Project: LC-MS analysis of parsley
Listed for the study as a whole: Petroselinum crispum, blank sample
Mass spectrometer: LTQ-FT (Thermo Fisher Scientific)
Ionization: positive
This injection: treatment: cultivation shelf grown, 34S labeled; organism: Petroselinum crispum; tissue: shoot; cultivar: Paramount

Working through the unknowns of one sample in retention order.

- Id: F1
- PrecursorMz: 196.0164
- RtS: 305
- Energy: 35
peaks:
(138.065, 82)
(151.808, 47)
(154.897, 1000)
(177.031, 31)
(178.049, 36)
Reads as inorganic or metal-containing ion. A better scan would help confirm this. Confidence 0.78.

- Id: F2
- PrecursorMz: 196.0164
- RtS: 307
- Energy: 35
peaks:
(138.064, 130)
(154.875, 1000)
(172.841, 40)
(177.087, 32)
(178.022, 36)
Reads as inorganic or metal-containing ion. A better scan would help confirm this. Confidence 0.78. The spectrum may be mixed.

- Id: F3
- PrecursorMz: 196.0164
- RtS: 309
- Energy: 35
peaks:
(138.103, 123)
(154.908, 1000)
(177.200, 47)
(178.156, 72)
Reads as inorganic or metal-containing ion. A better scan would help confirm this. Confidence 0.78.

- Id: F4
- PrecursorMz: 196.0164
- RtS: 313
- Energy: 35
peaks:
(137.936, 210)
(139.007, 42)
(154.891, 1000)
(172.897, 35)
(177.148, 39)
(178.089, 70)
Reads as inorganic or metal-containing ion. A better scan would help confirm this. Confidence 0.78.

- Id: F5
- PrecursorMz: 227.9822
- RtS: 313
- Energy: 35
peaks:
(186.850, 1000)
Reads as inorganic or metal-containing ion. Confidence 0.65.

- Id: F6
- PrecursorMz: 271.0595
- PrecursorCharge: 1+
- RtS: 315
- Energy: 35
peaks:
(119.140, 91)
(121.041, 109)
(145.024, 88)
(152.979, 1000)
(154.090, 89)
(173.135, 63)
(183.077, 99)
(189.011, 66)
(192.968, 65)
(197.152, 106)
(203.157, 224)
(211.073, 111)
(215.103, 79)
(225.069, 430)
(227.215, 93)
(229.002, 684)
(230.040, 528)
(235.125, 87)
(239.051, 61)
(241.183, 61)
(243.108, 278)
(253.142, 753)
Best ion formula, uncertain: C15H11O5+. A better scan would help confirm this. Much of the strong signal is not assigned to this ion.

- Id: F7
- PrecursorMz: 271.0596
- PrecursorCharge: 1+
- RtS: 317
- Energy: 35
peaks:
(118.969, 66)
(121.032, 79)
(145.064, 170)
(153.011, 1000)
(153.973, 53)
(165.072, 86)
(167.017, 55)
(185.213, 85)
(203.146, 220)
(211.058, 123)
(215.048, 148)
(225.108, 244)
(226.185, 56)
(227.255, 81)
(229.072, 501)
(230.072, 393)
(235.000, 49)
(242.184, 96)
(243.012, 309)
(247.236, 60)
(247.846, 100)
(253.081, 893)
Best ion formula, uncertain: C15H11O5+. A better scan would help confirm this. Much of the strong signal is not assigned to this ion.

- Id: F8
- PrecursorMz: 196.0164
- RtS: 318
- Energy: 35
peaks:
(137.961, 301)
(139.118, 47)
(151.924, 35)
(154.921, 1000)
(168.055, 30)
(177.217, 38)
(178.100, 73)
Reads as inorganic or metal-containing ion. Confidence 0.80.

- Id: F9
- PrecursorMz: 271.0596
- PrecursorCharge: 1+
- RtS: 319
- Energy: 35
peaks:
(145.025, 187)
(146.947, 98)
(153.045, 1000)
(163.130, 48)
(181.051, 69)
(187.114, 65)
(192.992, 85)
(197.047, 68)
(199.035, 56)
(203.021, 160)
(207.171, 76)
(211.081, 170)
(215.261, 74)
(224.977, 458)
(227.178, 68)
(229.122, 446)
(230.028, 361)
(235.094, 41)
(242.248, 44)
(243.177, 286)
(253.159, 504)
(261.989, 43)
Best ion formula, uncertain: C15H11O5+. A better scan would help confirm this. Much of the strong signal is not assigned to this ion.

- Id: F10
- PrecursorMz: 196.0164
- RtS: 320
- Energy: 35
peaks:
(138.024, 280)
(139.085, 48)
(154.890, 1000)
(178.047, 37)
Reads as inorganic or metal-containing ion. A better scan would help confirm this. Confidence 0.78.

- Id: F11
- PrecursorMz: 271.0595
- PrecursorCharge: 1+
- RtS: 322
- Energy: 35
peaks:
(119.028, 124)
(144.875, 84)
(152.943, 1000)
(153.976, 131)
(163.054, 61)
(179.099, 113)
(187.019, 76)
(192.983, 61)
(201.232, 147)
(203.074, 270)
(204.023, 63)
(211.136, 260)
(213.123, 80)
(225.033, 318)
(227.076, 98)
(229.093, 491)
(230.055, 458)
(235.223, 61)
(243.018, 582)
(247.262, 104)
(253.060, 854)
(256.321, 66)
Best ion formula, uncertain: C15H11O5+. A better scan would help confirm this. Much of the strong signal is not assigned to this ion.

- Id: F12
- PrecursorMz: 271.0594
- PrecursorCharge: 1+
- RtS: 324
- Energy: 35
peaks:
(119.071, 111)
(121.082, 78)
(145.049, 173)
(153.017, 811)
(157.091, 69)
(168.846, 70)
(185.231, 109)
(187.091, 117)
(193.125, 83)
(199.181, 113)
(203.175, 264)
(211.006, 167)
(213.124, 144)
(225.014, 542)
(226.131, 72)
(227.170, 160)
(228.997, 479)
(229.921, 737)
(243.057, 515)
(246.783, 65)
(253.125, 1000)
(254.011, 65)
Best ion formula, uncertain: C15H11O5+. A better scan would help confirm this. Much of the strong signal is not assigned to this ion.

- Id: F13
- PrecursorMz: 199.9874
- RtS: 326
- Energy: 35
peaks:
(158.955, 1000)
Reads as inorganic or metal-containing ion. A better scan would help confirm this. Confidence 0.78. The spectrum may be mixed.

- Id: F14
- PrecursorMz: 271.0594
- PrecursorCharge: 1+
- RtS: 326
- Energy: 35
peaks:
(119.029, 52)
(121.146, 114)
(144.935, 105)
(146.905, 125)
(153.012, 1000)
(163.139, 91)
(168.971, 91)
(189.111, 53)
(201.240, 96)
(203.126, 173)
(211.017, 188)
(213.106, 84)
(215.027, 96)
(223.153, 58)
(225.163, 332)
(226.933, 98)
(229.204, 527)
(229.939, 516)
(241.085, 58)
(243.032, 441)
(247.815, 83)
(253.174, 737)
Best ion formula, uncertain: C15H11O5+. A better scan would help confirm this. Much of the strong signal is not assigned to this ion.

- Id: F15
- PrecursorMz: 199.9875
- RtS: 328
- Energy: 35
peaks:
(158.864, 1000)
Reads as inorganic or metal-containing ion. A better scan would help confirm this. Confidence 0.78. The spectrum may be mixed.
